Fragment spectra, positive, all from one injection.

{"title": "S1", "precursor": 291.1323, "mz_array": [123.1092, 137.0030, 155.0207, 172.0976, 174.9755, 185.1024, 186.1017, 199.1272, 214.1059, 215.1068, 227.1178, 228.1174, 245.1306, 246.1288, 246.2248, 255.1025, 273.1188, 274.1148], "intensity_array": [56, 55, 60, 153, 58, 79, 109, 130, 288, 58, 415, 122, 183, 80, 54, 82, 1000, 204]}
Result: Ion formula probably C15H19N2O4+. A better scan would help confirm this. tR 103 s.

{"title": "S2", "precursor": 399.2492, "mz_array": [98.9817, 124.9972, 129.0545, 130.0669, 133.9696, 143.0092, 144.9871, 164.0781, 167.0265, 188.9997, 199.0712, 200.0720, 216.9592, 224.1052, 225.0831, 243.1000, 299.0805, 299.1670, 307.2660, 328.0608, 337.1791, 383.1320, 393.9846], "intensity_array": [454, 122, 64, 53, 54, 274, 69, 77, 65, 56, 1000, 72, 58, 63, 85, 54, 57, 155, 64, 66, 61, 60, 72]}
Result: [M+H]+ of C18H39O7P; probably Tri(butoxyethyl)phosphate, CCCCOCCOP(=O)(OCCOCCCC)OCCOCCCC or a near isomer. tR 163 s.
Peak formulas, by exact mass: 129.0545 = C6H9O3+ | 143.0092 = C2H8O5P+ | 199.0712 = C6H16O5P+
Structure candidates for C18H39O7P [M+H]+, most likely first: Tri(butoxyethyl)phosphate, CCCCOCCOP(=O)(OCCOCCCC)OCCOCCCC 43% | tris[1-(2-methylpropoxy)ethyl] phosphate, CC(C)COC(C)OP(=O)(OC(C)OCC(C)C)OC(C)OCC(C)C 4% | none of these 53%

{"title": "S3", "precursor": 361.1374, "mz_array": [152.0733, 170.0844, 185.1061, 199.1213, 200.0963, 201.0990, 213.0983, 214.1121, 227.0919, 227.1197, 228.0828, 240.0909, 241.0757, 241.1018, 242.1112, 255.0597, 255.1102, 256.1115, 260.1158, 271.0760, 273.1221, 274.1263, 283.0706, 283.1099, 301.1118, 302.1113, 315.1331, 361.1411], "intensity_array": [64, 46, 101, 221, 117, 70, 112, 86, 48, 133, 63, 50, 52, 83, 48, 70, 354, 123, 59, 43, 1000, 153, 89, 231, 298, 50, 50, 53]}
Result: C18H21N2O6+; most likely C18H20N2O6 as [M+H]+. No structure assigned. tR 183 s.
Peak formulas, by exact mass: 185.1061 = C12H13N2+ (loss of C6H8O6) | 199.1213 = C13H15N2+ (loss of C5H6O6) | 201.0990 = C12H13N2O+ (loss of C6H8O5) | 213.0983 = C10H15NO4+• | 241.0757 = C17H9N2+ (loss of CH12O6) | 255.0597 = C10H11N2O6+ (loss of C8H10) | 255.1102 = C15H15N2O2+ (loss of C3H6O4) | 273.1221 = C15H17N2O3+ (loss of C3H4O3) | 283.0706 = C15H11N2O4+ (loss of C3H10O2) | 315.1331 = C17H19N2O4+ (loss of CH2O2)

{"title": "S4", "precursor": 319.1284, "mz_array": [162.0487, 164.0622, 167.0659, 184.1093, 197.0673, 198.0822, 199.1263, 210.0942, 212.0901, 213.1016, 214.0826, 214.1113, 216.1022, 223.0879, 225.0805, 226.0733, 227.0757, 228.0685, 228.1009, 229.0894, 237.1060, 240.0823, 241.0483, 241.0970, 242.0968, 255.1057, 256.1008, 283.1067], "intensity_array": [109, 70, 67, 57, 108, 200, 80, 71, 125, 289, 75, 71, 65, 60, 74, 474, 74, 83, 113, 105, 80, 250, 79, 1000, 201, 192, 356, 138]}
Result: Ion formula probably C16H19N2O5+. Another ion of the same compound would help confirm this. tR 201 s.

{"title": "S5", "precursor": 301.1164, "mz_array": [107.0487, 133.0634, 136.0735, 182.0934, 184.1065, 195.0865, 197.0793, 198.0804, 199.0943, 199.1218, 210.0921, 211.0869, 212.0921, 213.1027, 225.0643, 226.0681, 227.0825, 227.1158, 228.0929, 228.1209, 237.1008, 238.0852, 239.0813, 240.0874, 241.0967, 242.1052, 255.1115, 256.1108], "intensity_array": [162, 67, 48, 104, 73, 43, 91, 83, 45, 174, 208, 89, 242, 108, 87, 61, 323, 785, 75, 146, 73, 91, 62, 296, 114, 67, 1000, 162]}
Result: C16H17N2O4+; most likely C16H16N2O4 as [M+H]+. No structure assigned. tR 219 s.
Peak formulas, by exact mass: 107.0487 = C7H7O+ (loss of C9H10N2O3) | 133.0634 = C9H9O+ (loss of C7H8N2O3) | 136.0735 = C8H10NO+ (loss of C8H7NO3) | 182.0934 = C10H14O3+• | 197.0793 = C10H13O4+ (loss of C6H4N2) | 199.1218 = C13H15N2+ (loss of C3H2O4) | 212.0921 = C13H12N2O+• | 225.0643 = C13H9N2O2+ (loss of C3H8O2) | 227.1158 = C14H15N2O+ (loss of C2H2O3) | 237.1008 = C15H13N2O+ (loss of CH2O2 + H2O) | 238.0852 = C15H12NO2+ (loss of CH5NO2) | 240.0874 = C14H12N2O2+• | 241.0967 = C14H13N2O2+ (loss of C2H4O2) | 255.1115 = C15H15N2O2+ (loss of CH2O2)

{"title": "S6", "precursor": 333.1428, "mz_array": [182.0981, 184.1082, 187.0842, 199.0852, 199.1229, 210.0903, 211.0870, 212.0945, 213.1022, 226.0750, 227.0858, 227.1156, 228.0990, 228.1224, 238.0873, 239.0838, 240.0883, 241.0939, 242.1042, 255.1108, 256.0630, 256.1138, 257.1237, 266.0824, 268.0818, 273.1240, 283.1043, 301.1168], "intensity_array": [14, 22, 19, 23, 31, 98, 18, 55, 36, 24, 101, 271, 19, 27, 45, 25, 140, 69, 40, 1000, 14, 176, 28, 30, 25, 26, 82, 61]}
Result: C17H21N2O5+; most likely C17H20N2O5 as [M+H]+. No structure assigned. tR 219 s.
Peak formulas, by exact mass: 210.0903 = C14H12NO+ (loss of C3H9NO4) | 227.1156 = C14H15N2O+ (loss of C3H6O4) | 240.0883 = C14H12N2O2+• | 255.1108 = C15H15N2O2+ (loss of C2H6O3) | 283.1043 = C16H15N2O3+ (loss of CH6O2) | 301.1168 = C16H17N2O4+ (loss of CH4O)

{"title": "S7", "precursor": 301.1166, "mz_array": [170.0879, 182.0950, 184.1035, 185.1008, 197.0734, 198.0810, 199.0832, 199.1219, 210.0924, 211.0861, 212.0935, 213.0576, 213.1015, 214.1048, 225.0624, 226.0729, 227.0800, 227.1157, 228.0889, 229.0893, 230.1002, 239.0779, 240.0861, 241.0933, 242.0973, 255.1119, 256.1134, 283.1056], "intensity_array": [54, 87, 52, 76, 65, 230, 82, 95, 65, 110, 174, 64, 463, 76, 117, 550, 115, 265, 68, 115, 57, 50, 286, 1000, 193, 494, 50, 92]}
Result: C16H17N2O4+; most likely C16H16N2O4 as [M+H]+. No structure assigned. tR 224 s.
Peak formulas, by exact mass: 182.0950 = C13H12N+ (loss of C3H5NO4) | 199.1219 = C13H15N2+ (loss of C3H2O4) | 211.0861 = C13H11N2O+ (loss of C3H6O3) | 212.0935 = C13H12N2O+• | 213.1015 = C13H13N2O+ (loss of C3H4O3) | 225.0624 = C13H9N2O2+ (loss of C3H8O2) | 226.0729 = C13H10N2O2+• | 227.0800 = C13H11N2O2+ (loss of C3H6O2) | 227.1157 = C14H15N2O+ (loss of C2H2O3) | 239.0779 = C14H11N2O2+ (loss of C2H6O2) | 240.0861 = C14H12N2O2+• | 255.1119 = C15H15N2O2+ (loss of CH2O2) | 283.1056 = C16H15N2O3+ (loss of H2O)

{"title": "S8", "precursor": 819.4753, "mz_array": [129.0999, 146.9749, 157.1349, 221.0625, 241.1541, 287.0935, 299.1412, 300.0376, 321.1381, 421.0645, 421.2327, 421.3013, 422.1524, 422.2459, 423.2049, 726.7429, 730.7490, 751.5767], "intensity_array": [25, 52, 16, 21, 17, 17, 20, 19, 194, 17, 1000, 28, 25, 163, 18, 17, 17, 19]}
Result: Ion formula probably C36H78NaO14P2+. tR 238 s.

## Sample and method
Source given for the study: animalia
Acquired on: maXis
Preparation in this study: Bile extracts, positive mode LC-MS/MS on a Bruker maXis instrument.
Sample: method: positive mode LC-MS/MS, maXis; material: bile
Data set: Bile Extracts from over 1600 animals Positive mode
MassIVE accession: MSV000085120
